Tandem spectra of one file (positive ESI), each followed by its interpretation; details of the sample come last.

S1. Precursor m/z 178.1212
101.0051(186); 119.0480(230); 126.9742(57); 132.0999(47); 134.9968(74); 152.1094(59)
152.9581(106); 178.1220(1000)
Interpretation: Ion formula probably C11H16NO+. A better scan would help confirm this. Retention 287 s.

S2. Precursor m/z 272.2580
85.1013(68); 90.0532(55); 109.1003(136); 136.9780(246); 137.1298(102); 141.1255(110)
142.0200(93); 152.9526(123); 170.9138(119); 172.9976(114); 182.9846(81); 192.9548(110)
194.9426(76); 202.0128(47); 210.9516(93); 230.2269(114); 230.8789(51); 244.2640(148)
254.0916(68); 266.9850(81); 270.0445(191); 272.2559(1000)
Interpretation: Ion formula probably C16H34NO2+. Retention 296 s.

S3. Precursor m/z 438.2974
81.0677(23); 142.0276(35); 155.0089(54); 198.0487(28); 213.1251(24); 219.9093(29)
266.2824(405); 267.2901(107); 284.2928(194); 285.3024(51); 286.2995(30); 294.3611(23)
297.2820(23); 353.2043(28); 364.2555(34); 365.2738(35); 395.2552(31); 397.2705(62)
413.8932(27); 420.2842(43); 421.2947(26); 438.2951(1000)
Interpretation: Probably LPE O-16:1, C21H44NO6P, as [M+H]+. Retention 278 s.
Peak assignments: 155.0089 C3H8O5P+; 266.2824 C18H36N+; 284.2928 C18H38NO+; 395.2552 C19H40O6P+ (C2H5N lost); 397.2705 C19H42O6P+ (C2H3N lost); 420.2842 C21H43NO5P+ (H2O lost); 438.2951 C21H45NO6P+ (precursor)

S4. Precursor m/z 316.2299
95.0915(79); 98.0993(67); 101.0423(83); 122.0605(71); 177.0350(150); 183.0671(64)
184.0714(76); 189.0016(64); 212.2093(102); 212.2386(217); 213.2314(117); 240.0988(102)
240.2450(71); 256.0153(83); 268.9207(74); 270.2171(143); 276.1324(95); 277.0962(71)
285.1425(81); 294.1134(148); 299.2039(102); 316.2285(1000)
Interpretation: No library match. Formula: undetermined. Losses from the precursor: NH3 to 299.2039. Small ions: 122.0605 C7H8NO+. Retention 277 s.

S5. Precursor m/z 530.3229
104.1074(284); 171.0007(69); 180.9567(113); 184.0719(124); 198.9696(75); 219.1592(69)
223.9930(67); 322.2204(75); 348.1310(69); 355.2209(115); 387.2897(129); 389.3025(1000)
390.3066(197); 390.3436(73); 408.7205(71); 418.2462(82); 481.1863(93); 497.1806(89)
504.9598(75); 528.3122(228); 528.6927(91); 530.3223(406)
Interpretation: Ion formula probably C27H49NO7P+. Class: Glycerophospholipids. Retention 281 s.
Peak assignments: 104.1074 C5H14NO+; 184.0719 C5H15NO4P+; 219.1592 C11H23O4+; 223.9930 C5H7NO7P+; 355.2209 C16H36O6P+; 387.2897 C25H39O3+; 389.3025 C25H41O3+; 530.3223 C27H49NO7P+ (precursor)

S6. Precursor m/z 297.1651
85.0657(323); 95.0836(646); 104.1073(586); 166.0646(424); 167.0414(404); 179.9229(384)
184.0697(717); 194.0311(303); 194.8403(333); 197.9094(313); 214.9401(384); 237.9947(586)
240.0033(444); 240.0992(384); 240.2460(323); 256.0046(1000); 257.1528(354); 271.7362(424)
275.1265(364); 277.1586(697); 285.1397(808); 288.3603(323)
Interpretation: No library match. Formula: undetermined. Losses from the precursor: HF to 277.1586. Small ions: 104.1073 C5H14NO+, 85.0657 C5H9O+. Retention 269 s.

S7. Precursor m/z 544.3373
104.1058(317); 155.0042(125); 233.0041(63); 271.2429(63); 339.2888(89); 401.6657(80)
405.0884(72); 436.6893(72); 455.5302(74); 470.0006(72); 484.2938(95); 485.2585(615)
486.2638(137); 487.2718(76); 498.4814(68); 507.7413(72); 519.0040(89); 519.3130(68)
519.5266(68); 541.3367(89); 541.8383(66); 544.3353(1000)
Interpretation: Probably LPC 18:1, C26H52NO7P, as [M+Na]+. Retention 285 s.
Peak assignments: 104.1058 C5H14NO+; 271.2429 C20H31+; 485.2585 C23H43NaO7P+ (C3H9N lost); 544.3353 C26H52NNaO7P+ (precursor)

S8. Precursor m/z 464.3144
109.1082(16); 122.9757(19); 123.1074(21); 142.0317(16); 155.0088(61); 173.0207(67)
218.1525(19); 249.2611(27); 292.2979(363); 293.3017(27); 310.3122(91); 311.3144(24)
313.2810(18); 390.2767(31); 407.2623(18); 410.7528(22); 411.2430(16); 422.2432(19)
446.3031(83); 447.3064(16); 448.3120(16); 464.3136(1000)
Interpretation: Probably LPE O-18:2, C23H46NO6P, as [M+H]+. Retention 295 s.
Peak assignments: 155.0088 C3H8O5P+; 173.0207 C3H10O6P+; 218.1525 C14H20NO+; 292.2979 C20H38N+; 390.2767 C20H41NO4P+ (C3H6O2 lost); 446.3031 C23H45NO5P+ (H2O lost); 464.3136 C23H47NO6P+ (precursor)

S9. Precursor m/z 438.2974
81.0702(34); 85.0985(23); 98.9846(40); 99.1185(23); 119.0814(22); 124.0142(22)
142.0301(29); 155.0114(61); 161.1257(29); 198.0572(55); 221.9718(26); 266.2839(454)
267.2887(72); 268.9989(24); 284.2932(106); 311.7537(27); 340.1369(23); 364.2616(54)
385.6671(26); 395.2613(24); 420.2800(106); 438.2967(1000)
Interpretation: Probably LPE O-16:1, C21H44NO6P, as [M+H]+. Retention 282 s.
Peak assignments: 81.0702 C6H9+; 98.9846 H4O4P+; 124.0142 C2H7NO3P+; 266.2839 C18H36N+; 284.2932 C18H38NO+; 364.2616 C18H39NO4P+ (C3H6O2 lost); 438.2967 C21H45NO6P+ (precursor)

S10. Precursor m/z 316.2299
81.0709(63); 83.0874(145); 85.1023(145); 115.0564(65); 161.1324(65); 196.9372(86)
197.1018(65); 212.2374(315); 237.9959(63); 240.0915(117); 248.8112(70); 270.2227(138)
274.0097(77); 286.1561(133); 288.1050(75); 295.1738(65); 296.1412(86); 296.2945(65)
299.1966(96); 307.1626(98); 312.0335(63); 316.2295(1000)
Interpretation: Ion formula probably C17H34NO2S+. Retention 276 s.

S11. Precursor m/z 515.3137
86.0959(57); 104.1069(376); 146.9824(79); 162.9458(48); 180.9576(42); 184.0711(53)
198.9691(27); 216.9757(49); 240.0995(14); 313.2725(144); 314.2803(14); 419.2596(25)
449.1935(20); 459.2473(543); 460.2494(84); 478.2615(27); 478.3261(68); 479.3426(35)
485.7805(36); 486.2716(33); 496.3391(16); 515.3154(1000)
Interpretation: Ion formula probably C26H47N2O6S+. Another ion of the same compound would help confirm this. Retention 268 s.
Peak assignments: 86.0959 C5H12N+; 104.1069 C5H14NO+; 313.2725 C19H37O3+; 459.2473 C22H39N2O6S+ (C4H8 lost); 515.3154 C26H47N2O6S+ (precursor)

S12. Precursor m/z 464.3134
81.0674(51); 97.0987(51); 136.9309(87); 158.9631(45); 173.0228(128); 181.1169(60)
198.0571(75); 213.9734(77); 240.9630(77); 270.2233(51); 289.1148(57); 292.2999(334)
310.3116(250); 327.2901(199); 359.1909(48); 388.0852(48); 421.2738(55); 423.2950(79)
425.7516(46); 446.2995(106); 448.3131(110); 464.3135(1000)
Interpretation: Ion formula probably C23H47NO6P+. Retention 292 s.

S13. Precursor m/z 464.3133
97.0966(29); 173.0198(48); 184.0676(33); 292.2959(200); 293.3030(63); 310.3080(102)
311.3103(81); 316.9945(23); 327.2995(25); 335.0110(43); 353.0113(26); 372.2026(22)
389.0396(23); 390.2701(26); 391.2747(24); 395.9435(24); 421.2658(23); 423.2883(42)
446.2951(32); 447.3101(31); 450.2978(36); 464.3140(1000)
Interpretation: The ion is C23H47NO6P+. Retention 293 s.

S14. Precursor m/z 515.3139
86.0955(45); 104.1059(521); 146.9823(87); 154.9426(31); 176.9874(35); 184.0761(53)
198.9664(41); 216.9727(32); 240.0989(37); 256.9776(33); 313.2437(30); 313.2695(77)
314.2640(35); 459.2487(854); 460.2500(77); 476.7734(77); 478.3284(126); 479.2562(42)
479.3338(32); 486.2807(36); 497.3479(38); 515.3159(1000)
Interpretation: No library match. Formula: undetermined. Losses from the precursor: C4H8 to 459.2487. Small ions: 104.1059 C5H14NO+, 86.0955 C5H12N+. Retention 270 s.

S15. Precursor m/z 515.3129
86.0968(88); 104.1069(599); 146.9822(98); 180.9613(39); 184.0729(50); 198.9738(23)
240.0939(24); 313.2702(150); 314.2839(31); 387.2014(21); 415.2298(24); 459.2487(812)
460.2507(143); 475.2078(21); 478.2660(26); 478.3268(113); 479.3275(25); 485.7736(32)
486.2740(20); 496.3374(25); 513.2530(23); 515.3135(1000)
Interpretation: Ion formula probably C26H47N2O6S+. Another ion of the same compound would help confirm this. Retention 269 s.
Peak assignments: 86.0968 C5H12N+; 104.1069 C5H14NO+; 313.2702 C19H37O3+; 459.2487 C22H39N2O6S+ (C4H8 lost); 515.3135 C26H47N2O6S+ (precursor)

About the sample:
Sample origin: Mus musculus
Instrument: maXis
Dataset: CalTech murine model autism study
Repository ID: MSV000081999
